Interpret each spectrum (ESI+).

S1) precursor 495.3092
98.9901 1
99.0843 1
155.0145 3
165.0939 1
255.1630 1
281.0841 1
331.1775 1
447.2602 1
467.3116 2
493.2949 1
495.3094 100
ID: Best ion formula, uncertain: C26H43N2O7+. This scan alone may not settle the call. (p = 0.69). It comes off at 7.2 min.
Peaks: 495.3094: C26H43N2O7+ (precursor); 467.3116: C25H43N2O6+ loss of CO; 331.1775: C16H27O7+

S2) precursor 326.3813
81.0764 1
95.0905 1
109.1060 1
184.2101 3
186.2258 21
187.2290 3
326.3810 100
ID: Best ion formula, uncertain: C22H48N+. This scan alone may not settle the call. It comes off at 7.3 min.

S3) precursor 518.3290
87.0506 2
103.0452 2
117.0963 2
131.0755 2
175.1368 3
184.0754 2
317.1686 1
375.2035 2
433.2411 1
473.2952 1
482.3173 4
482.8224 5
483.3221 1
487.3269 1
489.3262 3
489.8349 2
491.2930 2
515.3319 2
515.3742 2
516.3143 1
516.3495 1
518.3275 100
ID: Best ion formula, uncertain: C26H49NO7P+. This scan alone may not settle the call. It comes off at 7.0 min.

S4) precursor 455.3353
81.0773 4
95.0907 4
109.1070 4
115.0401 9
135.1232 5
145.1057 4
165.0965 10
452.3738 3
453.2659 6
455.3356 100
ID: Best ion formula, uncertain: C24H48NaO6+. This scan alone may not settle the call. It comes off at 7.3 min.

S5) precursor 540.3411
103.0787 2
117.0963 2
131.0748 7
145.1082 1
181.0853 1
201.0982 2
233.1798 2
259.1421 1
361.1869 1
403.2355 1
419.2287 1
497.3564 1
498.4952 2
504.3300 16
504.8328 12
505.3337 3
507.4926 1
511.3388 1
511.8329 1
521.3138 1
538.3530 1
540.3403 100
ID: Fragments with one fitting formula: 145.1082 C5H13N4O+. No formula scored well. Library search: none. It comes off at 7.0 min.

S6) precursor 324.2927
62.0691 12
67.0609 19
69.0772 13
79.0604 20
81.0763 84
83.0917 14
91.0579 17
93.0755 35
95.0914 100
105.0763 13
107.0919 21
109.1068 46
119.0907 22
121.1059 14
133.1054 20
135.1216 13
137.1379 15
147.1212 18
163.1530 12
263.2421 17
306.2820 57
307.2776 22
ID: Best ion formula, uncertain: C20H38NO2+. This scan alone may not settle the call. Some main peaks are unassigned, so the spectrum may be mixed. It comes off at 7.2 min.

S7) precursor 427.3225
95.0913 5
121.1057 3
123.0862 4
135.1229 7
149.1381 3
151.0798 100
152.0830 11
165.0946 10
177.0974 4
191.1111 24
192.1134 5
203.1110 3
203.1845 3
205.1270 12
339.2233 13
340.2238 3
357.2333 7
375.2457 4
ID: Best ion formula, uncertain: C28H43O3+. Some main peaks are unassigned, so the spectrum may be mixed. It comes off at 7.2 min.

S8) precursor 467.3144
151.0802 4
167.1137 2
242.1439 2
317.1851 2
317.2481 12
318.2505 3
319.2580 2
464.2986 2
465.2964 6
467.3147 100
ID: Best ion formula, uncertain: C28H44NaO4+. This scan alone may not settle the call. It comes off at 7.2 min.

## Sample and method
Organism: Mus musculus
Mass spectrometer: impact
This injection: health: healthy; latitude and longitude as deposited: 32.84 N, 117.26 W; material: feces; method: LC-MS C18 positive ESI, maXis Impact; extract: 50% methanol; infection phase: post; time: day 14 post-infection; treatment: uninfected control
Accession: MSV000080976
